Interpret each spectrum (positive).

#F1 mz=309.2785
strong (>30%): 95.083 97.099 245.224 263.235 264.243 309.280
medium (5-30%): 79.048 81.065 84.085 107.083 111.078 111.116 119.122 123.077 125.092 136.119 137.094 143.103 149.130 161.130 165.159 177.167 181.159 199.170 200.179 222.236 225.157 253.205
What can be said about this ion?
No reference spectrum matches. No confident formula. Neutral losses: C2H6O to 263.235. Small ions: 111.116 C8H15+. RT 9.9 min.

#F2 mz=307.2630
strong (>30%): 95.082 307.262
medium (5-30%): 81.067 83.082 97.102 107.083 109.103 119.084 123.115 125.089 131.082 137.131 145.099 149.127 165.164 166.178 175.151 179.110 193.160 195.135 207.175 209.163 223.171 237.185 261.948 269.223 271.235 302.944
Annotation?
The ion is C20H35O2+. RT 10.2 min.

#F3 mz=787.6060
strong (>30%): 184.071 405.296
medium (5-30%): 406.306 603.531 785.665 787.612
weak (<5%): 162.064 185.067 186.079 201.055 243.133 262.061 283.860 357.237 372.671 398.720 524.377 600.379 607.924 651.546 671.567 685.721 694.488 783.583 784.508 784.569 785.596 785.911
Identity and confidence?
Best ion formula, uncertain: C44H85NO8P+. What was isolated is the M+1 isotope of that ion. RT 10.2 min.

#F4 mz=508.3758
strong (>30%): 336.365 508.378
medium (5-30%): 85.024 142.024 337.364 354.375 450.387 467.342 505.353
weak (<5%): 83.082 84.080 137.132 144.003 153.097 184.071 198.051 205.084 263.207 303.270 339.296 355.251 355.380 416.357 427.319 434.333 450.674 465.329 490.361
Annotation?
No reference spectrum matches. No confident formula. Small ions: 137.132 C10H17+, 84.080 C5H10N+. RT 10.1 min.

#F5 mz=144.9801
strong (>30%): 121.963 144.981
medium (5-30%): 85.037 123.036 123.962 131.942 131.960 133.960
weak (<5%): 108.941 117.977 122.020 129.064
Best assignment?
Likely inorganic or metal-containing ion. RT 10.2 min.

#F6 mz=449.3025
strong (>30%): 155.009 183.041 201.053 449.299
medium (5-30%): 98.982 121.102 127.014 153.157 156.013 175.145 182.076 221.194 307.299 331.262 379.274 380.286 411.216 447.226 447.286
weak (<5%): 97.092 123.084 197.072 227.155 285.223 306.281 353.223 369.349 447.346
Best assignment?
Best ion formula, uncertain: C23H46O6P+. RT 10.0 min.
Fragment ions: m/z 127.014 C2H8O4P+ | m/z 155.009 C3H8O5P+ | m/z 183.041 C5H12O5P+ | m/z 307.299 C21H39O+ | m/z 331.262 C22H35O2+ | m/z 353.223 C20H34O3P+ (loss of C3H12O3) | m/z 449.299 C23H46O6P+ (precursor)
Structure candidates for C23H45O6P [M+H]+, most likely first: CCCCCCCCC=CCCCCCCCC1OCC(COP(=O)(OC)OC)O1 (0.22) | none of these (0.78)

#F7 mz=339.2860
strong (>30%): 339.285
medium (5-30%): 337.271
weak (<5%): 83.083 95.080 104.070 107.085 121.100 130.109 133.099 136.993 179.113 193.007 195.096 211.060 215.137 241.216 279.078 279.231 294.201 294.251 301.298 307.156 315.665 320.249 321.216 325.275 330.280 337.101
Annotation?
Best ion formula, uncertain: C19H40NaO3+. This ion alone may not settle the call. RT 10.3 min.

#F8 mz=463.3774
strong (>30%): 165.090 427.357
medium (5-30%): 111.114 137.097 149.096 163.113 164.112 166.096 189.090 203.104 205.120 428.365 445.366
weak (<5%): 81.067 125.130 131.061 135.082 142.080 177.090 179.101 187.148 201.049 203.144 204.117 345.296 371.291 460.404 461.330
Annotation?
Best ion formula, uncertain: C29H51O4+. A better scan would help confirm this. RT 10.2 min.

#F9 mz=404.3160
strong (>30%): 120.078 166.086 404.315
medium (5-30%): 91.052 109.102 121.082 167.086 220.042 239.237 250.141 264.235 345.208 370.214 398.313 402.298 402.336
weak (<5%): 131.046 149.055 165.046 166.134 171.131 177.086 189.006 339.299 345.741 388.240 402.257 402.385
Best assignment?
The ion is C25H42NO3+. A better scan would help confirm this. RT 10.3 min.

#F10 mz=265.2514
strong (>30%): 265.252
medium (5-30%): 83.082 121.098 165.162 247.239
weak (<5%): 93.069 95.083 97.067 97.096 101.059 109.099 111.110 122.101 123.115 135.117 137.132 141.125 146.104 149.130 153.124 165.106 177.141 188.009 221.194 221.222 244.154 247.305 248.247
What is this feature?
The ion is C18H33O+. May be an in-source fragment. RT 9.8 min.

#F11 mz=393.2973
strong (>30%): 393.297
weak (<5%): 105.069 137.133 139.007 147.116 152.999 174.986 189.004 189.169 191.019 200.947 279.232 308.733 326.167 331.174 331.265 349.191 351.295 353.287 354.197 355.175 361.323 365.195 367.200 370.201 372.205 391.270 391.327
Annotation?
The ion is C22H42NaO4+. This ion alone may not settle the call. RT 10.3 min.

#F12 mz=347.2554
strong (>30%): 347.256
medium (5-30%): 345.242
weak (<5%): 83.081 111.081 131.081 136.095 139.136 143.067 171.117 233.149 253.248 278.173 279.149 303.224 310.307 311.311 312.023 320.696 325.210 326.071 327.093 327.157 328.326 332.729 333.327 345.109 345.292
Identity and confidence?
The ion is C20H36NaO3+. This ion alone may not settle the call. RT 10.1 min.

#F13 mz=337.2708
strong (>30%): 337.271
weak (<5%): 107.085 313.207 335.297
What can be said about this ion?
Best ion formula, uncertain: C19H38NaO3+. This ion alone may not settle the call. RT 10.3 min.

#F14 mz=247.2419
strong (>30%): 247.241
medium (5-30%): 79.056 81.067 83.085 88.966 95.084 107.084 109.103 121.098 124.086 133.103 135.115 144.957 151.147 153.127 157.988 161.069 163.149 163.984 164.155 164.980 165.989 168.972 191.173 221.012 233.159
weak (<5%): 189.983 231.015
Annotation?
Best ion formula, uncertain: C18H31+. RT 9.9 min.

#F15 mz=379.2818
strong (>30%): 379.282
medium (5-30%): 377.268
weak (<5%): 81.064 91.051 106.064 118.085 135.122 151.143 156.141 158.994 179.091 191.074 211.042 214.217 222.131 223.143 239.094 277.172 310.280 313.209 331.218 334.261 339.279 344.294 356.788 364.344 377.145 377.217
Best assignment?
The ion is C21H40NaO4+. This ion alone may not settle the call. RT 10.3 min.

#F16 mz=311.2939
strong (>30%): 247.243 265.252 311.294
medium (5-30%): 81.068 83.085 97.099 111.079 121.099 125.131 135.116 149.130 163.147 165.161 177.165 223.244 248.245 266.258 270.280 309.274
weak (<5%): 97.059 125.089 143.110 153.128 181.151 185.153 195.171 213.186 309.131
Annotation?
Likely formula C20H38O2 ([M+H]+, ion C20H39O2+). RT 10.3 min.

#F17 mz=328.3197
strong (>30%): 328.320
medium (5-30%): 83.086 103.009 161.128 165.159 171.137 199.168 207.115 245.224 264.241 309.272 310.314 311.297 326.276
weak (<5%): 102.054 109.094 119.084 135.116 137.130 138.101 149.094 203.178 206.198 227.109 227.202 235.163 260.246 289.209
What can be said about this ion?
Best ion formula, uncertain: C20H42NO2+. RT 10.0 min.

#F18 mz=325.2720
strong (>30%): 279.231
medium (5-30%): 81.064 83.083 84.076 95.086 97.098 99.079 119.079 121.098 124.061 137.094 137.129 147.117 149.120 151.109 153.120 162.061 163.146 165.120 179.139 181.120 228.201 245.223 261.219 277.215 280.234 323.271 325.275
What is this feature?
Best ion formula, uncertain: C20H37O3+. RT 10.2 min.
Fragment ions: m/z 99.079 C6H11O+ | m/z 137.094 C9H13O+ | m/z 147.117 C11H15+ | m/z 163.146 C12H19+ | m/z 261.219 C18H29O+ (loss of C2H8O2) | m/z 277.215 C18H29O2+ (loss of C2H8O) | m/z 279.231 C18H31O2+ (loss of C2H6O)

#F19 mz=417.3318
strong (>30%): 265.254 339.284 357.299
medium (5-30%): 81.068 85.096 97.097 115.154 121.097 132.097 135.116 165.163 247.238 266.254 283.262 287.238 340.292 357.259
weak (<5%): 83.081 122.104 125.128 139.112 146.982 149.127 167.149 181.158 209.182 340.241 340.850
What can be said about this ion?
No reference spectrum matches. No confident formula. Neutral losses: C6H6 to 339.284. Small ions: 165.163 C12H21+, 135.116 C10H15+, 121.097 C4H13N2O2+. RT 9.9 min.

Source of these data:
Organism or sample type: Mus musculus
Mass spectrometer: maXis
Preparation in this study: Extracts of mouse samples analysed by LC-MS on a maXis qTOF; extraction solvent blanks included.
Model: MUP-uPA
Genotype: Iga knockout
Title: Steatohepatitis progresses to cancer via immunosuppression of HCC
Keywords: HCC, NAFLD, NASH
Accession: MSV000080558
